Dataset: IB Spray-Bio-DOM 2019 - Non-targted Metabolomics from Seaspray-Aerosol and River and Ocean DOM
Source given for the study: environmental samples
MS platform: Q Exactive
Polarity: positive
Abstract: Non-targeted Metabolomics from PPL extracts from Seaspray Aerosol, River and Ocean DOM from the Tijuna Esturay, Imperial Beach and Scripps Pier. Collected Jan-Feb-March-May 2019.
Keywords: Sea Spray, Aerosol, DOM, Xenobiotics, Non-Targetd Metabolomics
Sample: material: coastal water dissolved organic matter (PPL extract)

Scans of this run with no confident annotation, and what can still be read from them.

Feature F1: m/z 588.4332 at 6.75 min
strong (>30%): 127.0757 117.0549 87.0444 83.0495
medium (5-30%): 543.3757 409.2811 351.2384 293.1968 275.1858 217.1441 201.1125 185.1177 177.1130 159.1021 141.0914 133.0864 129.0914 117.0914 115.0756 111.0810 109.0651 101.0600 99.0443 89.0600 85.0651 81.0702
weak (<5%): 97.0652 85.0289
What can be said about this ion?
Tentative composition C28H62NO11+. The call may need more than this one scan.
Peak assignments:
- 543.3757: C26H55O11+ (C2H7N lost)
- 293.1968: C14H29O6+
- 275.1858: C14H27O5+
- 217.1441: C11H21O4+
- 201.1125: C10H17O4+
- 185.1177: C10H17O3+
- 177.1130: C8H17O4+
- 159.1021: C8H15O3+
- 141.0914: C8H13O2+
- 129.0914: C7H13O2+
- 127.0757: C7H11O2+
- 117.0914: C6H13O2+
- 117.0549: C5H9O3+
- 115.0756: C6H11O2+
- 111.0810: C7H11O+
- 109.0651: C7H9O+
- 101.0600: C5H9O2+
- 99.0443: C5H7O2+
- 97.0652: C6H9O+
- 89.0600: C4H9O2+
- 87.0444: C4H7O2+
- 85.0651: C5H9O+
- 85.0289: C4H5O2+
- 83.0495: C5H7O+
- 81.0702: C6H9+

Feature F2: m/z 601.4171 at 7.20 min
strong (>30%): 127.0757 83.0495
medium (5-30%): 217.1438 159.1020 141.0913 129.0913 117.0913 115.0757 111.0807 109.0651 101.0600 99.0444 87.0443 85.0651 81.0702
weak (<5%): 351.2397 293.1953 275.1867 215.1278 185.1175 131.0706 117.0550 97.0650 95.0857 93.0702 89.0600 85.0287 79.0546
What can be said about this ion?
Tentative composition C29H61O12+.
Peak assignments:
- 275.1867: C14H27O5+
- 217.1438: C11H21O4+
- 185.1175: C10H17O3+
- 159.1020: C8H15O3+
- 141.0913: C8H13O2+
- 129.0913: C7H13O2+
- 127.0757: C7H11O2+
- 117.0913: C6H13O2+
- 115.0757: C6H11O2+
- 111.0807: C7H11O+
- 109.0651: C7H9O+
- 101.0600: C5H9O2+
- 99.0444: C5H7O2+
- 89.0600: C4H9O2+
- 87.0443: C4H7O2+
- 85.0651: C5H9O+
- 85.0287: C4H5O2+
- 83.0495: C5H7O+
- 81.0702: C6H9+

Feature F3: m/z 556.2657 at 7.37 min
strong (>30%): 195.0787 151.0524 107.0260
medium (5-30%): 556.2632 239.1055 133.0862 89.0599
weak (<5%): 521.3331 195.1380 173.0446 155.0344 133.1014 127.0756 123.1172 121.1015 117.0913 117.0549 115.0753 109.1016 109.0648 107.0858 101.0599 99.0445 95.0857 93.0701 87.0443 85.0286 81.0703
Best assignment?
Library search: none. No formula scored well. By mass alone: 89.0599 C4H9O2+.

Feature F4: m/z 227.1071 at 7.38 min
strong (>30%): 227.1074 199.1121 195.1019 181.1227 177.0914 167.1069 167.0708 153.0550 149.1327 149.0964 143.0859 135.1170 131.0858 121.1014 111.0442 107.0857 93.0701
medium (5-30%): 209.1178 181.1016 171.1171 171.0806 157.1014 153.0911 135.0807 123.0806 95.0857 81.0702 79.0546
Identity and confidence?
Tentative composition C15H15O2+.
Peak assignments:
- 227.1074: precursor
- 199.1121: C14H15O+ (CO lost)
- 181.1016: C14H13+ (CH2O2 lost)
- 177.0914: C11H13O2+ (C4H2 lost)
- 171.1171: C13H15+ (C2O2 lost)
- 171.0806: C12H11O+ (C3H4O lost)
- 157.1014: C12H13+ (C3H2O2 lost)
- 143.0859: C11H11+ (C4H4O2 lost)
- 135.0807: C9H11O+ (C6H4O lost)
- 131.0858: C10H11+ (C5H4O2 lost)
- 123.0806: C8H11O+ (C7H4O lost)
- 111.0442: C6H7O2+ (C9H8 lost)
- 107.0857: C8H11+ (C7H4O2 lost)
- 95.0857: C7H11+ (C8H4O2 lost)
- 93.0701: C7H9+ (C8H6O2 lost)
- 81.0702: C6H9+ (C9H6O2 lost)
- 79.0546: C6H7+ (C9H8O2 lost)

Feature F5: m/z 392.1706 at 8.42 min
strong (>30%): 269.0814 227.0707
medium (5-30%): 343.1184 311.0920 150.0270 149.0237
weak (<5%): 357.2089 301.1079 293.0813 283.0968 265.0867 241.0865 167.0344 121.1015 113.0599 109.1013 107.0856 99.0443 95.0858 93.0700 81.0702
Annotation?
Likely formula C20H22O7 ([M+NH4]+, ion C20H26NO7+). Some main peaks are unassigned, so the spectrum may be mixed.

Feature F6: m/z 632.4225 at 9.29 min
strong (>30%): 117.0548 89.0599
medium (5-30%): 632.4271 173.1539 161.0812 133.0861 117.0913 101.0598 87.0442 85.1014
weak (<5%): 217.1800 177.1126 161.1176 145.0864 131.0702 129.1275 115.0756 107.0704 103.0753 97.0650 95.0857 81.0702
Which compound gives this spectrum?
Tentatively CCCCCCOCCOCCOCCOCCOCCOCCOCCOCCOCCOCCOCC(=O)OC or a related isomer (C29H58O13, [M+NH4]+). Class: Carboxylic acids and derivatives.
Peak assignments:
- 632.4271: precursor
- 173.1539: C10H21O2+
- 161.0812: C7H13O4+
- 129.1275: C8H17O+
- 117.0913: C6H13O2+
- 117.0548: C5H9O3+
- 115.0756: C6H11O2+
- 101.0598: C5H9O2+
- 89.0599: C4H9O2+
- 87.0442: C4H7O2+
- 85.1014: C6H13+
Possible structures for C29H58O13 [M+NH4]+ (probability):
- CCCCCCOCCOCCOCCOCCOCCOCCOCCOCCOCCOCCOCC(=O)OC: 39%
- CCCCCCOCCOCCOCCOCCOCCOCCOCCOCCOCCOCCOCCC(=O)O: 4%
- not listed: 57%

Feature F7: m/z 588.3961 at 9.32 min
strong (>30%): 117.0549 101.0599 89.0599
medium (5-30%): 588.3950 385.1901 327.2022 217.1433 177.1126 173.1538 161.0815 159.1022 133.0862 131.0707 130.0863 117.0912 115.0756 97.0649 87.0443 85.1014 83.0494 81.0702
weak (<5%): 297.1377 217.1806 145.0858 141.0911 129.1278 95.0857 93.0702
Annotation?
Tentatively CCCCCCOCCOCCOCCOCCOCCOCCOCCOCCOCCOCC(=O)OC or a related isomer (C27H54O12, [M+NH4]+). Class: Carboxylic acids and derivatives.
Peak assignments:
- 588.3950: precursor
- 327.2022: C14H31O8+
- 217.1433: C11H21O4+
- 177.1126: C8H17O4+
- 173.1538: C10H21O2+
- 161.0815: C7H13O4+
- 159.1022: C8H15O3+
- 145.0858: C7H13O3+
- 141.0911: C8H13O2+
- 131.0707: C6H11O3+
- 117.0912: C6H13O2+
- 117.0549: C5H9O3+
- 115.0756: C6H11O2+
- 101.0599: C5H9O2+
- 97.0649: C6H9O+
- 95.0857: C7H11+
- 89.0599: C4H9O2+
- 87.0443: C4H7O2+
- 85.1014: C6H13+
- 83.0494: C5H7O+
- 81.0702: C6H9+
Possible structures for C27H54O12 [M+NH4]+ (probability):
- CCCCCCOCCOCCOCCOCCOCCOCCOCCOCCOCCOCC(=O)OC: 20%
- CCCCCCOCCOCCOCCOCCOCCOCCOCCOCCOCCOCCC(=O)O: 8%
- not listed: 72%

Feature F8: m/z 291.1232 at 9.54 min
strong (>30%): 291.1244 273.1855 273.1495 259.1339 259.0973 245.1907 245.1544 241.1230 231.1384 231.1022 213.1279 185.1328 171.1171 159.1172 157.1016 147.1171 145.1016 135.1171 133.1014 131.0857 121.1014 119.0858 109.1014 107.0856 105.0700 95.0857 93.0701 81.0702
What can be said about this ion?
Tentative composition C16H19O5+.
Peak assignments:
- 291.1244: precursor
- 259.0973: C15H15O4+ (CH4O lost)
- 231.1022: C14H15O3+ (C2H4O2 lost)
- 213.1279: C15H17O+ (CH2O4 lost)
- 185.1328: C14H17+ (C2H2O5 lost)
- 171.1171: C13H15+ (C3H4O5 lost)
- 159.1172: C12H15+ (C4H4O5 lost)
- 157.1016: C12H13+ (C4H6O5 lost)
- 147.1171: C11H15+ (C5H4O5 lost)
- 145.1016: C11H13+ (C5H6O5 lost)
- 135.1171: C10H15+ (C6H4O5 lost)
- 131.0857: C10H11+ (C6H8O5 lost)
- 121.1014: C9H13+ (C7H6O5 lost)
- 119.0858: C9H11+ (C7H8O5 lost)
- 109.1014: C8H13+ (C8H6O5 lost)
- 107.0856: C8H11+ (C8H8O5 lost)
- 105.0700: C8H9+ (C8H10O5 lost)
- 95.0857: C7H11+ (C9H8O5 lost)
- 93.0701: C7H9+ (C9H10O5 lost)
- 81.0702: C6H9+

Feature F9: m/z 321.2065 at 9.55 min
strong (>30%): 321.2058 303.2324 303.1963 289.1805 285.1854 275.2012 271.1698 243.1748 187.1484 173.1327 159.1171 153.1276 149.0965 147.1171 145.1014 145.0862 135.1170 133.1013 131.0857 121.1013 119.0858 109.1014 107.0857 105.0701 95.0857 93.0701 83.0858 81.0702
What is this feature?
Likely formula C19H28O4 ([M+H]+, ion C19H29O4+). A better scan would help confirm this.
Peak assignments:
- 321.2058: precursor
- 303.1963: C19H27O3+ (H2O lost)
- 289.1805: C18H25O3+ (CH4O lost)
- 285.1854: C19H25O2+ (2 H2O lost)
- 275.2012: C18H27O2+ (CH2O2 lost)
- 271.1698: C18H23O2+ (CH6O2 lost)
- 243.1748: C17H23O+ (C2H6O3 lost)
- 187.1484: C14H19+ (C5H10O4 lost)
- 173.1327: C13H17+ (C6H12O4 lost)
- 159.1171: C12H15+ (C7H14O4 lost)
- 153.1276: C10H17O+ (C9H12O3 lost)
- 149.0965: C10H13O+ (C9H16O3 lost)
- 147.1171: C11H15+ (C8H14O4 lost)
- 145.1014: C11H13+ (C8H16O4 lost)
- 145.0862: C7H13O3+ (C12H16O lost)
- 135.1170: C10H15+ (C9H14O4 lost)
- 131.0857: C10H11+ (C9H18O4 lost)
- 121.1013: C9H13+
- 119.0858: C9H11+
- 109.1014: C8H13+
- 107.0857: C8H11+
- 105.0701: C8H9+
- 95.0857: C7H11+
- 93.0701: C7H9+
- 83.0858: C6H11+
- 81.0702: C6H9+

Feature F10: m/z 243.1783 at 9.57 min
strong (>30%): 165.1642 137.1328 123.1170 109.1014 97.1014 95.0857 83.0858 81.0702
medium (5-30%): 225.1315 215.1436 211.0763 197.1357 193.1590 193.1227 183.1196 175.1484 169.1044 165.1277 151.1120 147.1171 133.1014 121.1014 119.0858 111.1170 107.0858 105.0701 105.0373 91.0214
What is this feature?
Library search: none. Formula candidates: C14H27OS+ (score 0.56, explains 84%). If C14H27OS+: main product ions: 197.1357 C12H21S+, 193.1590 C13H21O+, 183.1196 C11H19S+, 175.1484 C13H19+, 169.1044 C10H17S+, 165.1642 C12H21+, 165.1277 C11H17O+, 151.1120 C10H15O+, 147.1171 C11H15+, 137.1328 C10H17+, 123.1170 C9H15+, 121.1014 C9H13+, 119.0858 C9H11+, 111.1170 C8H15+, 109.1014 C8H13+, 107.0858 C8H11+, 105.0701 C8H9+, 105.0373 C4H9OS+, 97.1014 C7H13+, 95.0857 C7H11+, 91.0214 C3H7OS+, 83.0858 C6H11+, 81.0702 C6H9+. Precursor loses C2H6O to 197.1357.

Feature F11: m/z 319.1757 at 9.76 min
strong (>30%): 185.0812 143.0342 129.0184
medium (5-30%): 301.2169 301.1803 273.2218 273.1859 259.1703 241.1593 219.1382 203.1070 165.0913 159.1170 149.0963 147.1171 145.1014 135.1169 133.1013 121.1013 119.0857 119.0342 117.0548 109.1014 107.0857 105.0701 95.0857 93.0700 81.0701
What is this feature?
Likely formula C15H26O7 ([M+H]+, ion C15H27O7+). A better scan would help confirm this.
Peak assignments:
- 219.1382: C14H19O2+ (CH8O5 lost)
- 203.1070: C13H15O2+ (C2H12O5 lost)
- 185.0812: C9H13O4+ (C6H14O3 lost)
- 165.0913: C10H13O2+ (C5H14O5 lost)
- 159.1170: C12H15+ (C3H12O7 lost)
- 149.0963: C10H13O+ (C5H14O6 lost)
- 147.1171: C11H15+ (C4H12O7 lost)
- 145.1014: C11H13+ (C4H14O7 lost)
- 143.0342: C6H7O4+ (C9H20O3 lost)
- 135.1169: C10H15+ (C5H12O7 lost)
- 129.0184: C5H5O4+ (C10H22O3 lost)
- 121.1013: C9H13+ (C6H14O7 lost)
- 119.0857: C9H11+
- 119.0342: C4H7O4+
- 117.0548: C5H9O3+
- 109.1014: C8H13+
- 107.0857: C8H11+
- 105.0701: C8H9+
- 95.0857: C7H11+
- 93.0700: C7H9+
- 81.0701: C6H9+

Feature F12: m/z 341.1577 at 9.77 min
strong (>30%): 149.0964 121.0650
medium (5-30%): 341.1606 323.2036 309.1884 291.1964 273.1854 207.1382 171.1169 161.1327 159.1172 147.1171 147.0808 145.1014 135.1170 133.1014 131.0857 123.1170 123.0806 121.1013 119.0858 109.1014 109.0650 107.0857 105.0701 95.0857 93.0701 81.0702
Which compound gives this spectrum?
Likely formula C15H26O7 ([M+Na]+, ion C15H26NaO7+). This ion alone may not settle the call.
Peak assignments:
- 341.1606: precursor
- 207.1382: C13H19O2+ (C2H7NaO5 lost)
- 171.1169: C13H15+ (C2H11NaO7 lost)
- 161.1327: C12H17+ (C3H9NaO7 lost)
- 159.1172: C12H15+ (C3H11NaO7 lost)
- 149.0964: C10H13O+ (C5H13NaO6 lost)
- 147.1171: C11H15+ (C4H11NaO7 lost)
- 147.0808: C10H11O+ (C5H15NaO6 lost)
- 145.1014: C11H13+ (C4H13NaO7 lost)
- 135.1170: C10H15+
- 131.0857: C10H11+
- 123.1170: C9H15+
- 123.0806: C8H11O+
- 121.1013: C9H13+
- 121.0650: C8H9O+
- 119.0858: C9H11+
- 109.1014: C8H13+
- 109.0650: C7H9O+
- 107.0857: C8H11+
- 105.0701: C8H9+
- 95.0857: C7H11+
- 93.0701: C7H9+
- 81.0702: C6H9+

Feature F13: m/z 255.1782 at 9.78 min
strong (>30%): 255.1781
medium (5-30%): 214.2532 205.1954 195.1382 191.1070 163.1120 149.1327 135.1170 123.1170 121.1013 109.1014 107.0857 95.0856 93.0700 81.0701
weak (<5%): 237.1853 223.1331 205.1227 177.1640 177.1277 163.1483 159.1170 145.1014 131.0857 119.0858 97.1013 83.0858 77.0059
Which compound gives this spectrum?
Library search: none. No formula scored well. By mass alone: 163.1483 C12H19+, 149.1327 C11H17+, 135.1170 C10H15+, 123.1170 C9H15+, 121.1013 C9H13+, 109.1014 C8H13+, 107.0857 C8H11+, 97.1013 C7H13+, 95.0856 C7H11+, 93.0700 C7H9+, 83.0858 C6H11+, 81.0701 C6H9+.

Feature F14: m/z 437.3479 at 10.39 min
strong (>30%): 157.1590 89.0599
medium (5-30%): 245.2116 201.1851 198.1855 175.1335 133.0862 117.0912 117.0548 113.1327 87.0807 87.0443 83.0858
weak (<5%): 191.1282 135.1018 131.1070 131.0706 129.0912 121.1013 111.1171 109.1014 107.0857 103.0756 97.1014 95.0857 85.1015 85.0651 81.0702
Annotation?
Likely formula C23H48O7 ([M+H]+, ion C23H49O7+). Class: Organooxygen compounds.
Peak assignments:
- 245.2116: C14H29O3+ (C9H20O4 lost)
- 201.1851: C12H25O2+
- 175.1335: C9H19O3+
- 157.1590: C10H21O+
- 117.0912: C6H13O2+
- 117.0548: C5H9O3+
- 113.1327: C8H17+
- 97.1014: C7H13+
- 95.0857: C7H11+
- 89.0599: C4H9O2+
- 87.0807: C5H11O+
- 87.0443: C4H7O2+
- 83.0858: C6H11+
Possible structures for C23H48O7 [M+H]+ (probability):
- CCCCCCCCOCCOCCOCCOCCOCCOCCOC(C)C: 14%
- CCCCCCCCOCCOCCOCCOCCOCCOCCOCCC: 7%
- not listed: 79%

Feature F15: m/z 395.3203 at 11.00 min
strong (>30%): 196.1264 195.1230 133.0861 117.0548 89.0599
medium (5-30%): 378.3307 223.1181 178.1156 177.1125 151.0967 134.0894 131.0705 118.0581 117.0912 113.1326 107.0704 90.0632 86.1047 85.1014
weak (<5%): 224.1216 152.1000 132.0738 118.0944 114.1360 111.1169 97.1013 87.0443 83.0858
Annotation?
Likely formula C20H40O6 ([M+NH4]+, ion C20H44NO6+). What was isolated is the M+1 isotope of that ion.

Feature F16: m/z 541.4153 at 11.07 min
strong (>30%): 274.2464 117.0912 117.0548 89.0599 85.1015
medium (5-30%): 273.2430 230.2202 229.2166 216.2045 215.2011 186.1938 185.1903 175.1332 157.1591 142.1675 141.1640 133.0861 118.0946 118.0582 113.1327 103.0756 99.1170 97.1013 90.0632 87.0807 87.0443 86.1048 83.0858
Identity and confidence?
Likely formula C27H54O9 ([M+NH4]+, ion C27H58NO9+). What was isolated is the M+1 isotope of that ion.

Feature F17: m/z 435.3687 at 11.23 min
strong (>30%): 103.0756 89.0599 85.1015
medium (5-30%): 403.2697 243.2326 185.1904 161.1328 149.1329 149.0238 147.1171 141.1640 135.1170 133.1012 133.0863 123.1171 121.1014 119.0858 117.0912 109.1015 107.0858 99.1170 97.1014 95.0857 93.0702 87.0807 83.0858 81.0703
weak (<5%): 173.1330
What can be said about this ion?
Likely formula C24H50O6 ([M+H]+, ion C24H51O6+). Class: Organooxygen compounds. A better scan would help confirm this.
Peak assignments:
- 243.2326: C15H31O2+ (C9H20O4 lost)
- 185.1904: C12H25O+
- 173.1330: C13H17+
- 161.1328: C12H17+
- 149.1329: C11H17+
- 147.1171: C11H15+
- 141.1640: C10H21+
- 135.1170: C10H15+
- 123.1171: C9H15+
- 121.1014: C9H13+
- 119.0858: C9H11+
- 117.0912: C6H13O2+
- 109.1015: C8H13+
- 107.0858: C8H11+
- 103.0756: C5H11O2+
- 99.1170: C7H15+
- 97.1014: C7H13+
- 95.0857: C7H11+
- 93.0702: C7H9+
- 87.0807: C5H11O+
- 85.1015: C6H13+
- 83.0858: C6H11+
- 81.0703: C6H9+
Possible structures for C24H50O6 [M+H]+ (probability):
- CCCCCCCCCCCCOCC(C)OCC(C)OCCOCCOCCO: 13%
- CCCCCCCCCCCCCCOCCOCCOCCOCCOCCO: 11%
- CCCCCCCCCCOCC(C)OCC(C)OCC(C)OCC(C)OCCO (in silico): 4%
- not listed: 72%

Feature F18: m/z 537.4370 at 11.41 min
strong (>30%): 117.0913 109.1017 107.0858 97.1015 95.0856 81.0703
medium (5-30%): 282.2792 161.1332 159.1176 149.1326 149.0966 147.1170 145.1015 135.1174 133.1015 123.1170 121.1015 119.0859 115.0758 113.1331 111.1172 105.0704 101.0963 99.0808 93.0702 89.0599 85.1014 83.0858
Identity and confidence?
Tentative composition C29H61O8+. This ion alone may not settle the call.
Peak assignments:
- 161.1332: C12H17+
- 159.1176: C12H15+
- 149.1326: C11H17+
- 149.0966: C10H13O+
- 147.1170: C11H15+
- 145.1015: C11H13+
- 135.1174: C10H15+
- 123.1170: C9H15+
- 121.1015: C9H13+
- 119.0859: C9H11+
- 117.0913: C6H13O2+
- 115.0758: C6H11O2+
- 113.1331: C8H17+
- 111.1172: C8H15+
- 109.1017: C8H13+
- 107.0858: C8H11+
- 105.0704: C8H9+
- 101.0963: C6H13O+
- 99.0808: C6H11O+
- 97.1015: C7H13+
- 95.0856: C7H11+
- 93.0702: C7H9+
- 85.1014: C6H13+
- 83.0858: C6H11+
- 81.0703: C6H9+

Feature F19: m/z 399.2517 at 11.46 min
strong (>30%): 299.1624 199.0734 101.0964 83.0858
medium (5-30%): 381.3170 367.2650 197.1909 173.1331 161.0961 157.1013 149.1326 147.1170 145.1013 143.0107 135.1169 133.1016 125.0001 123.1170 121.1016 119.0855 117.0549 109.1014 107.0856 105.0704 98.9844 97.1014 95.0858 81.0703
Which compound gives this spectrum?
Likely Tri(butoxyethyl)phosphate, CCCCOCCOP(=O)(OCCOCCCC)OCCOCCCC (C18H39O7P, [M+H]+).
Peak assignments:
- 299.1624: C12H28O6P+ from *OP(=O)(OCCOCCCC)OCCOCCCC
- 199.0734: C6H16O5P+
- 197.1909: C13H25O+
- 173.1331: C13H17+
- 161.0961: C11H13O+
- 157.1013: C12H13+
- 149.1326: C11H17+
- 147.1170: C11H15+
- 145.1013: C11H13+
- 143.0107: C2H8O5P+
- 135.1169: C10H15+
- 125.0001: C2H6O4P+
- 123.1170: C9H15+
- 121.1016: C9H13+
- 119.0855: C9H11+
- 117.0549: C5H9O3+
- 109.1014: C8H13+
- 107.0856: C8H11+
- 105.0704: C8H9+
- 101.0964: C6H13O+ from *CCOCCCC
- 98.9844: H4O4P+
- 97.1014: C7H13+
- 95.0858: C7H11+
- 83.0858: C6H11+
- 81.0703: C6H9+
Possible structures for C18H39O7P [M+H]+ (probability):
- Tri(butoxyethyl)phosphate, CCCCOCCOP(=O)(OCCOCCCC)OCCOCCCC: 84%
- not listed: 16%
